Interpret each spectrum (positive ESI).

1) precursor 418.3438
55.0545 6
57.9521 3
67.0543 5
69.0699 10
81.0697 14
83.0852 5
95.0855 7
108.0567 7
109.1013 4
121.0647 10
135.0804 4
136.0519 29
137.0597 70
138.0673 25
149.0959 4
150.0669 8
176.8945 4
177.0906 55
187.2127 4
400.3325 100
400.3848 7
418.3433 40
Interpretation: Candidate ion formulas, none certain: C25H44N3O2+, score 0.81. The first would be C25H43N3O2 as [M+H]+. If C25H44N3O2+: assigned ions: 400.3325 C25H42N3O+, 177.0906 C11H13O2+, 150.0669 C7H8N3O+, 149.0959 C10H13O+, 137.0597 C8H9O2+, 121.0647 C8H9O+, 109.1013 C8H13+, 95.0855 C7H11+, 83.0852 C6H11+, 81.0697 C6H9+, 69.0699 C5H9+, 67.0543 C5H7+, 55.0545 C4H7+. Precursor loses H2O to 400.3325. Elutes at 8.8 min.

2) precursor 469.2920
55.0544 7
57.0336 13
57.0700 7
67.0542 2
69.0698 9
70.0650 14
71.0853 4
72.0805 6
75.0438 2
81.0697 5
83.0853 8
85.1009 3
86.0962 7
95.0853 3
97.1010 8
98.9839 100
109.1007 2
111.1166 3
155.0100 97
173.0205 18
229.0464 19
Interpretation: Fragments with one fitting formula: 97.1010 C7H13+, 86.0962 C5H12N+, 83.0853 C6H11+, 72.0805 C4H10N+, 70.0650 C4H8N+, 69.0698 C5H9+, 57.0700 C4H9+, 57.0336 C3H5O+, 55.0544 C4H7+. Elutes at 8.8 min.

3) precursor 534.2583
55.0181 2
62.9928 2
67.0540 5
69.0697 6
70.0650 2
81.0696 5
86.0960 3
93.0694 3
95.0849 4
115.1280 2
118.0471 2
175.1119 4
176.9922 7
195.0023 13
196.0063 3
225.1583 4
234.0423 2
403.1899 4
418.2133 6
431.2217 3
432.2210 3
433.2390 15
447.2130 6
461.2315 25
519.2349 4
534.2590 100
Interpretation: Fragments with one fitting formula: 95.0849 C7H11+, 93.0694 C7H9+, 86.0960 C5H12N+, 81.0696 C6H9+, 70.0650 C4H8N+, 69.0697 C5H9+, 67.0540 C5H7+, 55.0181 C3H3O+. Elutes at 8.8 min.

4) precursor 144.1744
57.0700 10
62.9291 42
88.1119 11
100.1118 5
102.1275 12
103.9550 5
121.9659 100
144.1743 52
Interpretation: Ion formula probably C9H22N+. Some main peaks are unassigned, so the spectrum may be mixed. Elutes at 8.8 min.

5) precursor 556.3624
55.0546 12 C4H7+
57.0338 7 C3H5O+
57.0702 3
67.0543 9 C5H7+
69.0699 15 C5H9+
70.0652 3
71.0857 2
81.0699 12 C6H9+
83.0856 12 C6H11+
95.0855 14 C7H11+
97.0648 3
97.1012 6 C7H13+
98.9841 15 H4O4P+
107.0854 5 C8H11+
109.1014 6 C8H13+
121.1014 7 C9H13+
135.1176 4 C10H15+
145.0857 7 C7H13O3+
155.0110 6 C3H8O5P+
339.2896 100 C21H39O3+
339.3310 6
365.8231 3
431.6846 3
475.2817 12 C24H44O7P+ (loss of C2H11NO2)
Interpretation: Likely the lipid LPG 20:1 (C26H51O9P, [M+NH4]+). Elutes at 8.8 min.

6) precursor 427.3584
55.0546 21 C4H7+
57.0701 17 C4H9+
67.0545 6 C5H7+
69.0699 41 C5H9+
70.0654 6
71.0855 7 C5H11+
79.0541 6 C6H7+
81.0699 17 C6H9+
83.0855 23 C6H11+
93.0699 7 C7H9+
95.0857 11 C7H11+
97.1013 11 C7H13+
98.9843 8
107.0856 12 C8H11+
109.1013 10 C8H13+
121.1012 9 C9H13+
135.0806 9 C9H11O+
149.0964 13 C10H13O+
163.1117 8 C11H15O+
165.0912 100 C10H13O2+
189.0915 7 C12H13O2+
191.1075 8 C12H15O2+
203.1057 6 C13H15O2+
205.1222 9 C13H17O2+
219.1381 6 C14H19O2+
247.0970 8
287.2013 7 C19H27O2+
303.1618 7
Interpretation: C29H47O2+; most likely C29H46O2 as [M+H]+. No structure assigned. Class: Prenol lipids. Elutes at 8.8 min.
Chance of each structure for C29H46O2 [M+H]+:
- CC(C)=CCCC(C)=CCCC(C)CCCC1(C)CCc2c(C)c(O)c(C)c(C)c2O1, p=49%
- not listed, p=51%

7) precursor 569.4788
55.0545 68 C4H7+
57.0702 18 C4H9+
67.0544 54 C5H7+
69.0700 100 C5H9+
79.0543 22 C6H7+
81.0699 79 C6H9+
83.0856 72 C6H11+
91.0542 21 C7H7+
93.0699 40 C7H9+
95.0856 76 C7H11+
97.1013 73 C7H13+
105.0703 17 C8H9+
107.0856 26 C8H11+
109.1012 33 C8H13+
111.1169 29 C8H15+
119.0858 22 C9H11+
121.1013 44 C9H13+
123.1171 18 C9H15+
133.1014 23 C10H13+
135.1171 32 C10H15+
147.1171 26 C11H15+
161.1329 16 C12H17+
217.1953 37 C16H25+
235.2058 40 C16H27O+
253.2160 65 C16H29O2+
263.2371 37 C18H31O+
271.2264 16 C16H31O3+
281.2468 40 C18H33O2+
Interpretation: Ion formula probably C34H65O6+. Elutes at 8.8 min.

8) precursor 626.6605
55.0545 3 C4H7+
57.0700 4 C4H9+
58.0654 68 C3H8N+
67.0544 3 C5H7+
69.0700 3 C5H9+
70.0651 3 C4H8N+
71.0857 3
72.0808 2
79.0543 2
81.0700 6 C6H9+
83.0855 2
86.0963 4 C5H12N+
91.0543 53 C7H7+
93.0702 2
95.0856 6 C7H11+
97.1014 2
107.0856 2
109.1012 3
121.1017 2
135.1169 3
279.2331 2
282.3172 2
283.2634 7
294.3111 2
296.3312 42 C20H42N+
534.5968 39 C37H76N+ (loss of C7H8)
534.6755 2
626.6597 100 C44H84N+ (precursor)
Interpretation: Tentatively benzyl-methyl-dioctadecylazanium, CCCCCCCCCCCCCCCCCC[N+](C)(CCCCCCCCCCCCCCCCCC)Cc1ccccc1 or a related isomer (C44H84N, [M]+). Class: Benzene and substituted derivatives. Elutes at 8.9 min.
Chance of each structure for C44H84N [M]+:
- benzyl-methyl-dioctadecylazanium, CCCCCCCCCCCCCCCCCC[N+](C)(CCCCCCCCCCCCCCCCCC)Cc1ccccc1, p=65%
- not listed, p=35%

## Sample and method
Species: Mus musculus
Mass spectrometer: Q Exactive
Material: feces
Method: Q Exactive
Strain: C57BL/6J
Title: Hyperglycemic Gut Antibiotic Resilience
Tags: amoxicillin, streptozotocin, mice, hyperglycemia
